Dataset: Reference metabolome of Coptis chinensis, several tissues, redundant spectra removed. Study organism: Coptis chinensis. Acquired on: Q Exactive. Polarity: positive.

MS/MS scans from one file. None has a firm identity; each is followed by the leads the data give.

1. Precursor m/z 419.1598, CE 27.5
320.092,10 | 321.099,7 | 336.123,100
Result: Candidate ion formulas, none certain: C24H23N2O5+ (score 0.77, explains 100%). The first would be C24H22N2O5 as [M+H]+. If C24H23N2O5+: fragments: 336.123 C20H18NO4+, 320.092 C19H14NO4+.

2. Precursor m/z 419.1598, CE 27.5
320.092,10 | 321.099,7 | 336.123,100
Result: Candidate ion formulas, none certain: C24H23N2O5+ (score 0.77, explains 100%). The first would be C24H22N2O5 as [M+H]+. If C24H23N2O5+: fragments: 336.123 C20H18NO4+, 320.092 C19H14NO4+.

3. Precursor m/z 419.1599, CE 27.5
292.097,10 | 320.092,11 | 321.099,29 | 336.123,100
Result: Candidate ion formulas, none certain: C24H23N2O5+ (score 0.81, explains 93%); C16H27N4O7S+ (score 0.11, explains 100%). The first would be C24H22N2O5 as [M+H]+. If C24H23N2O5+: assigned ions: 336.123 C20H18NO4+, 320.092 C19H14NO4+, 292.097 C18H14NO3+.

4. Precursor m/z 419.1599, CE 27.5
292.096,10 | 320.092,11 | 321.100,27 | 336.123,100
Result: Candidate ion formulas, none certain: C24H23N2O5+ (score 0.79, explains 100%); C16H27N4O7S+ (score 0.15, explains 100%). The first would be C24H22N2O5 as [M+H]+. If C24H23N2O5+: main product ions: 336.123 C20H18NO4+, 320.092 C19H14NO4+, 292.096 C18H14NO3+.

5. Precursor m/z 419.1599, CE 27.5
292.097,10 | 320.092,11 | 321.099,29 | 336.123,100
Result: Candidate ion formulas, none certain: C24H23N2O5+ (score 0.81, explains 93%); C16H27N4O7S+ (score 0.11, explains 100%). The first would be C24H22N2O5 as [M+H]+. If C24H23N2O5+: peaks explained: 336.123 C20H18NO4+, 320.092 C19H14NO4+, 292.097 C18H14NO3+.

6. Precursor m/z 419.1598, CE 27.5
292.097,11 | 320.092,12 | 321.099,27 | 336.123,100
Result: Candidate ion formulas, none certain: C24H23N2O5+ (score 0.78, explains 100%). The first would be C24H22N2O5 as [M+H]+. If C24H23N2O5+: peaks explained: 336.123 C20H18NO4+, 320.092 C19H14NO4+, 292.097 C18H14NO3+.

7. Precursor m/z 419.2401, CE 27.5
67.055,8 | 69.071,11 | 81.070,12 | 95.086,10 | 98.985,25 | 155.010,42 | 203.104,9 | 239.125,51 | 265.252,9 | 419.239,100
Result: Tentative composition C22H36NaO6+. (p = 0.70).
Peak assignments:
- 419.239 C22H36NaO6+ (precursor)
- 265.252 C18H33O+
- 239.125 C11H20NaO4+
- 203.104 C11H16NaO2+
- 95.086 C7H11+
- 81.070 C6H9+
- 69.071 C5H9+
- 67.055 C5H7+
Possible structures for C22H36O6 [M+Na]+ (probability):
- 4,6-di-O-acetyl hygrophorone A12, CCCCCCCCCCCCC(OC(C)=O)C1(O)C(=O)C=CC1OC(C)=O 0.15
- other 0.85

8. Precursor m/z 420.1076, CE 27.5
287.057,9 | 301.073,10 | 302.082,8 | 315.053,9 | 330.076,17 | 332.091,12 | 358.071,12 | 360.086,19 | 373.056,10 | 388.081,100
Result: Ion C23H18NO7+, likely [M+H]+ of C23H17NO7; structure open. (p = 0.74).
Peak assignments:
- 388.081 C22H14NO6+ loss of CH4O
- 360.086 C21H14NO5+ loss of C2H4O2
- 358.071 C21H12NO5+ loss of C2H6O2
- 332.091 C20H14NO4+ loss of C3H4O3
- 330.076 C20H12NO4+ loss of C3H6O3
- 302.082 C19H12NO3+
- 301.073 C19H11NO3+•
Possible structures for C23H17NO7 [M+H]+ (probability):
- COC(=O)COc1ccc(Oc2cc(O)c3c(c2N)C(=O)c2ccccc2C3=O)cc1 0.04
- COC(=O)c1c(C(=O)OC)c2cccc(C)n2c1C(=O)c1cc2ccccc2oc1=O 0.04
- COC(=O)c1c(C(=O)OC)c2cc(C)ccn2c1C(=O)c1cc2ccccc2oc1=O 0.03
- other 0.89
